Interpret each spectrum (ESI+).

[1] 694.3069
73.0290 <46>[C3H5O2+] 93.0703 <130>[C7H9+] 105.0703 <246>[C8H9+] 107.0859 <70>[C8H11+] 119.0856 <45>[C9H11+] 121.0652 <61>[C8H9O+] 121.1013 <604>[C9H13+] 133.0647 <131>[C9H9O+] 147.0806 <52>[C10H11O+] 149.0597 <49>[C9H9O2+] 149.0961 <999>[C10H13O+] 151.0756 <53>[C9H11O2+] 159.0805 <54>[C11H11O+] 177.0907 <132>[C11H13O2+] 211.1111 <59>[C15H15O+] 213.1269 <48>[C15H17O+] 253.1590 <53>[C18H21O+] 255.1379 <54>[C17H19O2+] 281.1537 <126>[C19H21O2+] 299.1667 <60> 309.1482 <76>[C20H21O3+] 327.1594 <235>[C20H23O4+] 341.1729 <61> 345.1701 <200>[C20H25O5+] 387.1793 <324> 405.1900 <797>[C22H29O7+] 423.2005 <447>[C22H31O8+] 555.2430 <144>[C27H39O12+]
-> Ion C34H48NO14+, likely [M+NH4]+ of C34H44O14; structure open. Energy setting: 27.5.
Candidates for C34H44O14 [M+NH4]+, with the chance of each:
7-Xylosyl-10-deacetylbaccatin III, CC(=O)OC12COC1CC(OC1OCC(O)C(O)C1O)C1(C)C(=O)C(O)C3=C(C)C(O)CC(O)(C(OC(=O)c4ccccc4)C21)C3(C)C 22%
CC(=O)OC12COC1CC(OC1OC(CO)C(O)C1O)C1(C)C(=O)C(O)C3=C(C)C(O)CC(O)(C(OC(=O)c4ccccc4)C21)C3(C)C 8%
not listed 70%

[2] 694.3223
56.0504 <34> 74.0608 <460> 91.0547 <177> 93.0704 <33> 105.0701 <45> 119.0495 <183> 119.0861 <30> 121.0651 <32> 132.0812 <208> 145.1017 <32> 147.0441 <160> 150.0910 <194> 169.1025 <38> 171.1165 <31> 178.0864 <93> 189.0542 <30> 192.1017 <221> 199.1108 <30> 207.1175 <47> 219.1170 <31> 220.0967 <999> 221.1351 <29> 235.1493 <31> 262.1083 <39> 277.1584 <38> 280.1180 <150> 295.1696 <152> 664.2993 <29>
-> Fragments with one fitting formula: 150.0910 C9H12NO+, 132.0812 C9H10N+, 91.0547 C7H7+. Often a marker: 91.0547 (benzyl or tropylium); isomers are possible. Formula: undetermined. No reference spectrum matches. Energy setting: 27.5.

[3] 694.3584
93.0704 <193>[C7H9+] 97.0653 <117>[C6H9O+] 103.0545 <147>[C8H7+] 105.0703 <136>[C8H9+] 109.0652 <126>[C7H9O+] 109.1015 <117>[C8H13+] 119.0857 <642>[C9H11+] 129.0700 <121>[C10H9+] 131.0492 <524>[C9H7O+] 131.0855 <253>[C10H11+] 133.1013 <141>[C10H13+] 143.0857 <322>[C11H11+] 145.1011 <313>[C11H13+] 155.0854 <165>[C12H11+] 157.1015 <414>[C12H13+] 169.1010 <282>[C13H13+] 171.1174 <223>[C13H15+] 183.1170 <551>[C14H15+] 185.1322 <417>[C14H17+] 197.1326 <173>[C15H17+] 207.1170 <118>[C16H15+] 221.1328 <183>[C17H17+] 237.1638 <148>[C18H21+] 263.1795 <314>[C20H23+] 281.1899 <999>[C20H25O+] 299.2003 <329>[C20H27O2+] 341.2115 <490>[C22H29O3+] 401.2326 <546>[C24H33O5+]
-> Ion formula probably C39H52NO10+. Energy setting: 27.5.

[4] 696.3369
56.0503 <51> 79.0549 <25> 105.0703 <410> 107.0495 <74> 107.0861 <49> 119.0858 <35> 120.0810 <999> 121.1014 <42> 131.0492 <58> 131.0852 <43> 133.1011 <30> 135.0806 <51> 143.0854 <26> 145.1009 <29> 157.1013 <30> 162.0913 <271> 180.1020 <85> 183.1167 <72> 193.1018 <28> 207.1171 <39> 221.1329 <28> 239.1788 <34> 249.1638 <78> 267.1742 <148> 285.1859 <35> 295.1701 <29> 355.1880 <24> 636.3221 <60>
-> Fragments with one fitting formula: 135.0806 C9H11O+, 120.0810 C8H10N+, 107.0495 C7H7O+, 105.0703 C8H9+. Often a marker: 120.0810 (phenylalanine immonium); isomers are possible. Tentative formulas, best first: C38H50NO11+ (score 0.12, explains 89%). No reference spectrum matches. Energy setting: 27.5.

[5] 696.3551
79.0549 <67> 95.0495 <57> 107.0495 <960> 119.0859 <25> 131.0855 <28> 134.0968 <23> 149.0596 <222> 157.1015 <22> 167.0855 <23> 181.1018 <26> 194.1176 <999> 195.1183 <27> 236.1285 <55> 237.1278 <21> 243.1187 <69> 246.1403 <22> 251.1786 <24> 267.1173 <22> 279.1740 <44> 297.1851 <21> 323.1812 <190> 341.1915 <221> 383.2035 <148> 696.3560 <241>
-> Fragments with one fitting formula: 107.0495 C7H7O+, 95.0495 C6H7O+. Tentative formulas, best first: C30H54N3O15+ (score 0.12, explains 91%). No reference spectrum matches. Energy setting: 27.5.

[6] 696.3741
72.0451 <68>[C3H6NO+] 79.0549 <106>[C6H7+] 88.0765 <127>[C4H10NO+] 105.0701 <107>[C8H9+] 107.0496 <999>[C7H7O+] 107.0858 <32> 109.1013 <38> 119.0857 <111>[C9H11+] 133.1013 <84>[C10H13+] 134.0964 <826>[C9H12N+] 143.0855 <84>[C11H11+] 149.0598 <197>[C9H9O2+] 157.1017 <55>[C12H13+] 169.1014 <42>[C13H13+] 171.1170 <38> 183.1166 <85>[C14H15+] 194.1176 <767>[C11H16NO2+] 207.1168 <35> 221.1320 <91>[C17H17+] 233.1315 <36> 248.1570 <74> 263.1790 <159>[C20H23+] 281.1905 <105>[C20H25O+] 341.2093 <34> 516.3103 <168>[C33H42NO4+] 594.3382 <184> 636.3530 <439>[C37H50NO8+ (C2H4O2 lost)] 696.3724 <274>[precursor]
-> [M+H]+ of C39H53NO10; a weak lead is 2'-desacetoxy-austrospicatine, C=C1C(OC(=O)CC(c2ccccc2)N(C)C)CC(OC(C)=O)C2(C)C1CC1CC(OC(C)=O)C(C)=C(C(OC(C)=O)C2OC(C)=O)C1(C)C or something close to it. Likely class: Prenol lipids. Energy setting: 27.5.
Candidates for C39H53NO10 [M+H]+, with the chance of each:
2'-desacetoxy-austrospicatine, C=C1C(OC(=O)CC(c2ccccc2)N(C)C)CC(OC(C)=O)C2(C)C1CC1CC(OC(C)=O)C(C)=C(C(OC(C)=O)C2OC(C)=O)C1(C)C 29%
C=C1C(OC(=O)CC(c2ccccc2)N(C)C)CCC2(C)C(OC(C)=O)C(OC(C)=O)C3=C(C)C(OC(C)=O)CC(C(OC(C)=O)C12)C3(C)C 18%
not listed 53%

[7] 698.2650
53.0394 <32> 69.0343 <50>[C4H5O+] 71.0499 <159>[C4H7O+] 75.0449 <24> 81.0342 <999>[C5H5O+] 85.0290 <109>[C4H5O2+] 85.0654 <50>[C5H9O+] 91.0546 <32> 95.0494 <31> 99.0082 <106>[C4H3O3+] 99.0445 <169>[C5H7O2+] 109.0288 <872>[C6H5O2+] 113.0600 <194>[C6H9O2+] 117.0183 <40>[C4H5O4+] 119.0493 <131>[C8H7O+] 127.0390 <203>[C6H7O3+] 141.0546 <161>[C7H9O3+] 147.0440 <542>[C9H7O2+] 213.0911 <145>[C14H13O2+] 275.0759 <422>[C11H15O8+] 341.1229 <25> 451.1445 <390>[C18H27O13+] 469.1515 <28> 487.1602 <68>[C25H27O10+] 663.2278 <141>[C32H39O15+ (H2O + NH3 lost)]
-> Ion formula probably C32H44NO16+. Energy setting: 27.5.

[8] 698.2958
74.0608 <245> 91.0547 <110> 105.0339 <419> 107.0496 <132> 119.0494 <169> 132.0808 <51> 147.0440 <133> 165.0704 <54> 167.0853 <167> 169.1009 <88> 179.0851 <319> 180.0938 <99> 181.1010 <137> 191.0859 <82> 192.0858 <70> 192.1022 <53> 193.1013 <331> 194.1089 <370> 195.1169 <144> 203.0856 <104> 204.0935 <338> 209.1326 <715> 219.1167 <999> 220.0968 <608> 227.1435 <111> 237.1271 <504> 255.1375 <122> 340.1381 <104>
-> Tentative formulas, best first: C40H44NO10+ (score 0.58, explains 90%). Top candidate: [M+H]+ of C40H43NO10. Assuming C40H44NO10+: peaks explained: 255.1375 C17H19O2+, 237.1271 C17H17O+, 227.1435 C16H19O+, 220.0968 C12H14NO3+, 219.1167 C17H15+, 209.1326 C16H17+, 203.0856 C16H11+, 195.1169 C15H15+, 193.1013 C15H13+, 192.1022 C11H14NO2+, 191.0859 C15H11+, 181.1010 C14H13+, 179.0851 C14H11+, 169.1009 C13H13+, 167.0853 C13H11+, 165.0704 C13H9+, 147.0440 C9H7O2+, 132.0808 C9H10N+, 119.0494 C8H7O+, 107.0496 C7H7O+, 105.0339 C7H5O+, 91.0547 C7H7+, 74.0608 C3H8NO+. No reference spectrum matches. Energy setting: 27.5.

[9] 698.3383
105.0704 <119>[C8H9+] 119.0857 <146>[C9H11+] 131.0858 <95>[C10H11+] 143.0858 <143>[C11H11+] 155.0857 <124>[C12H11+] 157.1011 <106>[C12H13+] 169.1013 <94>[C13H13+] 181.1011 <483>[C14H13+] 183.1166 <105>[C14H15+] 195.1167 <244>[C15H15+] 197.1326 <104>[C15H17+] 199.1118 <96>[C14H15O+] 207.1170 <133>[C16H15+] 209.1329 <264>[C16H17+] 221.1326 <114>[C17H17+] 223.1116 <140>[C16H15O+] 237.1273 <289>[C17H17O+] 237.1641 <141>[C18H21+] 246.1396 <101>[C19H18+•] 251.1789 <273>[C19H23+] 261.1633 <260>[C20H21+] 279.1740 <999>[C20H23O+] 297.1845 <352>[C20H25O2+] 339.1959 <173>[C22H27O3+] 357.2063 <107>[C22H29O4+] 399.2165 <302>[C24H31O5+] 459.2367 <356>[C26H35O7+] 519.2578 <113>[C28H39O9+]
-> Ion C34H52NO14+, likely [M+NH4]+ of C34H48O14; structure open. Energy setting: 27.5.

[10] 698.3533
91.0548 <999>[C7H7+] 105.0704 <88>[C8H9+] 107.0861 <27> 119.0493 <309>[C8H7O+] 119.0855 <58>[C9H11+] 120.0810 <639>[C8H10N+] 131.0856 <60>[C10H11+] 133.1016 <93>[C10H13+] 143.0855 <55>[C11H11+] 145.1012 <32> 147.0442 <217>[C9H7O2+] 157.1012 <33> 169.1010 <77>[C13H13+] 171.1171 <28> 183.1170 <28> 196.0969 <848>[C10H14NO3+] 207.1170 <73>[C16H15+] 220.1241 <31> 221.1322 <78>[C17H17+] 233.1315 <29> 238.1071 <211>[C12H16NO4+] 248.1569 <57> 263.1785 <102> 281.1898 <61>[C20H25O+] 518.2881 <112>[C29H42O8+•] 596.3215 <107>[C34H46NO8+] 638.3312 <450>[C36H48NO9+ (C2H4O2 lost)] 698.3514 <90>[precursor]
-> Ion C38H52NO11+, likely [M+H]+ of C38H51NO11; structure open. Energy setting: 27.5.

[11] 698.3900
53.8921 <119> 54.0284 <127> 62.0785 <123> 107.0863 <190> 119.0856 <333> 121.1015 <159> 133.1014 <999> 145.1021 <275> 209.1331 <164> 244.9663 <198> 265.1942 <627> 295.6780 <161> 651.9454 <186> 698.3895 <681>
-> Fragments with one fitting formula: 133.1014 C10H13+, 121.1015 C9H13+, 119.0856 C9H11+. Formula: undetermined. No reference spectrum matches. Energy setting: 27.5.

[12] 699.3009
95.0495 <139>[C6H7O+] 105.0340 <999>[C7H5O+] 105.0702 <207>[C8H9+] 107.0859 <144>[C8H11+] 133.0647 <221>[C9H9O+] 133.1009 <139>[C10H13+] 143.0856 <220>[C11H11+] 145.1008 <138>[C11H13+] 159.0807 <144>[C11H11O+] 169.1010 <151>[C13H13+] 183.1169 <238>[C14H15+] 193.1014 <260>[C15H13+] 207.1170 <362>[C16H15+] 219.1171 <150>[C17H15+] 220.1246 <171>[C17H16+•] 234.1403 <196>[C18H18+•] 244.1247 <231>[C19H16+•] 249.1632 <330>[C19H21+] 259.1480 <232>[C20H19+] 262.1360 <136>[C19H18O+•] 267.1747 <172>[C19H23O+] 277.1584 <750>[C20H21O+] 295.1695 <501>[C20H23O2+] 313.1783 <204> 337.1801 <161>[C22H25O3+] 355.1910 <448>[C22H27O4+] 397.2015 <156>[C24H29O5+] 457.2223 <409>[C26H33O7+]
-> Ion C37H47O13+, likely [M+H]+ of C37H46O13; structure open. Energy setting: 27.5.
Candidates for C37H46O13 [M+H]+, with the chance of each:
CC(=O)OC1CC2C(OC(=O)c3ccccc3)C3C4(OC(C)=O)COC4CC(OC(C)=O)C3(C)C(OC(C)=O)C(OC(C)=O)C(=C1C)C2(C)C 15%
not listed 85%

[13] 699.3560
125.0410 <7> 185.0424 <11> 347.0938 <8> 484.2864 <7> 537.3032 <334>[C27H46NaO9+] 699.3558 <999>[precursor]
-> Ion formula probably C33H56NaO14+. Energy setting: 27.5.

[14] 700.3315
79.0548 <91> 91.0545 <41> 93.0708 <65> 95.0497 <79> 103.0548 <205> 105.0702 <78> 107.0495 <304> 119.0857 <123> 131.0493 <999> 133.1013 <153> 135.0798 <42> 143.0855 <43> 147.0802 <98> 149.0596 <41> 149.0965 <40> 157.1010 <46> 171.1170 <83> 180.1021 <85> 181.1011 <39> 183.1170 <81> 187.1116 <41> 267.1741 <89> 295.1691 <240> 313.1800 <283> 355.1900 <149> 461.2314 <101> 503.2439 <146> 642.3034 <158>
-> Fragments with one fitting formula: 171.1170 C13H15+, 147.0802 C10H11O+, 133.1013 C10H13+, 119.0857 C9H11+, 107.0495 C7H7O+, 105.0702 C8H9+, 103.0548 C8H7+, 79.0548 C6H7+. Tentative formulas, best first: C30H55NO15P+ (score 0.11, explains 97%). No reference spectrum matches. Energy setting: 27.5.

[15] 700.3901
81.0705 <238>[C6H9+] 91.0548 <182>[C7H7+] 93.0704 <253>[C7H9+] 95.0860 <240>[C7H11+] 105.0704 <259>[C8H9+] 107.0859 <395>[C8H11+] 109.1018 <194>[C8H13+] 119.0858 <504>[C9H11+] 121.1017 <197>[C9H13+] 131.0854 <165>[C10H11+] 133.1012 <892>[C10H13+] 135.0805 <999>[C9H11O+] 143.0856 <206>[C11H11+] 145.1013 <563>[C11H13+] 157.1018 <192>[C12H13+] 159.1164 <200>[C12H15+] 161.0959 <173>[C11H13O+] 163.1116 <298>[C11H15O+] 169.1013 <204>[C13H13+] 171.1167 <238>[C13H15+] 195.1174 <198>[C15H15+] 197.1329 <187>[C15H17+] 209.1325 <308>[C16H17+] 223.1485 <280>[C17H19+] 265.1950 <786>[C20H25+] 283.2055 <726>[C20H27O+] 385.2380 <175>[C24H33O4+] 700.3964 <179>[precursor]
-> Ion C35H58NO13+, likely [M+NH4]+ of C35H54O13; structure open. Energy setting: 27.5.

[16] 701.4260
55.0551 <155>[C4H7+] 57.0344 <76>[C3H5O+] 67.0550 <222>[C5H7+] 69.0343 <110>[C4H5O+] 79.0551 <333>[C6H7+] 81.0344 <307>[C5H5O+] 81.0705 <250>[C6H9+] 91.0546 <223>[C7H7+] 93.0702 <342>[C7H9+] 95.0860 <264>[C7H11+] 97.0288 <90>[C5H5O2+] 105.0703 <269>[C8H9+] 107.0857 <81>[C8H11+] 119.0857 <256>[C9H11+] 121.1012 <108>[C9H13+] 131.0855 <174>[C10H11+] 133.1010 <193>[C10H13+] 135.1167 <76>[C10H15+] 145.1009 <266>[C11H13+] 147.1170 <76>[C11H15+] 169.1012 <106>[C13H13+] 171.1169 <206>[C13H15+] 195.1173 <96>[C15H15+] 197.1328 <88>[C15H17+] 539.3732 <558>[C34H51O5+] 647.3906 <88> 683.4175 <92>[C40H59O9+ (H2O lost)] 701.4251 <999>[precursor]
-> Ion formula probably C40H61O10+. Energy setting: 27.5.

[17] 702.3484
91.0546 <76>[C7H7+] 103.0546 <189>[C8H7+] 105.0703 <119>[C8H9+] 106.0656 <274>[C7H8N+] 107.0494 <86>[C7H7O+] 107.0860 <78>[C8H11+] 109.0650 <60>[C7H9O+] 119.0857 <87>[C9H11+] 121.1013 <68>[C9H13+] 123.0805 <65>[C8H11O+] 131.0492 <999>[C9H7O+] 131.0856 <61>[C10H11+] 133.1013 <71>[C10H13+] 143.0855 <63>[C11H11+] 145.1010 <71>[C11H13+] 148.0755 <67>[C9H10NO+] 157.1016 <85>[C12H13+] 159.1160 <73>[C12H15+] 171.1167 <62>[C13H15+] 173.0962 <64>[C12H13O+] 195.1176 <76>[C15H15+] 209.1325 <64>[C16H17+] 279.1740 <90>[C20H23O+] 297.1842 <126>[C20H25O2+] 357.2052 <57> 522.2856 <91>[C31H40NO6+] 582.3077 <180>[C33H44NO8+] 642.3268 <301>[C35H48NO10+ (C2H4O2 lost)]
-> Ion C37H52NO12+, likely [M+H]+ of C37H51NO12; structure open. Energy setting: 27.5.

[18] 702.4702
60.0818 <54>[C3H10N+] 86.0971 <298>[C5H12N+] 125.0000 <142>[C2H6O4P+] 184.0733 <999>[C5H15NO4P+] 702.4685 <261>[precursor]
-> Ion formula probably C37H69NO9P+. Energy setting: 27.5.

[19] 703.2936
105.0701 <154>[C8H9+] 119.0857 <101>[C9H11+] 131.0859 <46>[C10H11+] 133.1013 <131>[C10H13+] 143.0854 <87>[C11H11+] 145.1010 <96>[C11H13+] 155.0856 <46>[C12H11+] 181.1014 <46>[C14H13+] 195.1167 <131>[C15H15+] 197.1326 <84>[C15H17+] 206.1100 <81> 207.1173 <89>[C16H15+] 209.1320 <186>[C16H17+] 219.1167 <143>[C17H15+] 221.1326 <105>[C17H17+] 231.1169 <285>[C18H15+] 232.1253 <47> 233.1336 <49>[C18H17+] 237.1269 <91>[C17H17O+] 237.1636 <53>[C18H21+] 246.1404 <379>[C19H18+•] 251.1785 <165> 261.1635 <565>[C20H21+] 279.1742 <290>[C20H23O+] 321.1854 <103>[C22H25O2+] 583.2513 <300>[C30H40NaO10+] 643.2720 <999>[C32H44NaO12+ (C2H4O2 lost)] 703.2930 <117>[precursor]
-> Ion C34H48NaO14+, likely [M+Na]+ of C34H48O14; structure open. Energy setting: 27.5.

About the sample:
Study organism: Taxus wallichiana var. chinensis
MS platform: Q Exactive
Project: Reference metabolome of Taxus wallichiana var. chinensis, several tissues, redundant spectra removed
